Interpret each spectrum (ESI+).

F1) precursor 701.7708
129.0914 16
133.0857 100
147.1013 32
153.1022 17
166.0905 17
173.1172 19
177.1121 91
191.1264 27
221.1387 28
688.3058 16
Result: Small ions: 129.0914 C7H13O2+. No confident formula. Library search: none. Elutes at 7.0 min.

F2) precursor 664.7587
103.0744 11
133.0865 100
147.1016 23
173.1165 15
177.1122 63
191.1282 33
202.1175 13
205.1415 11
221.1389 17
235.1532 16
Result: Small ions: 133.0865 C6H13O3+. Often a marker: 133.0865 (polyethylene glycol unit); isomers are possible. No confident formula. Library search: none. Elutes at 7.0 min.

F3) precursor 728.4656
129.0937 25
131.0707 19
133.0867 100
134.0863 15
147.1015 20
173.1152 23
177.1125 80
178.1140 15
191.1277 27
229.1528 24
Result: Small ions: 133.0867 C6H13O3+, 131.0707 C6H11O3+. Often a marker: 133.0867 (polyethylene glycol unit); isomers are possible. No confident formula. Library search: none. Elutes at 7.1 min.

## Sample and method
Source: Staphylococcus aureus
Mass spectrometer: maXis
Study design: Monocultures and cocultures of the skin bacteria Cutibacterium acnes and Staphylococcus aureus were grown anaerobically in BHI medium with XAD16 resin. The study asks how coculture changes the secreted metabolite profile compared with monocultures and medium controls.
Setting: anaerobic
Strain: JE2
Material: culture XAD16 extract
Extract: methanol-water (4:1)
Treatment: monoculture
Method: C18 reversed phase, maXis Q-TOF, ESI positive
Medium: BHI with XAD16
Study: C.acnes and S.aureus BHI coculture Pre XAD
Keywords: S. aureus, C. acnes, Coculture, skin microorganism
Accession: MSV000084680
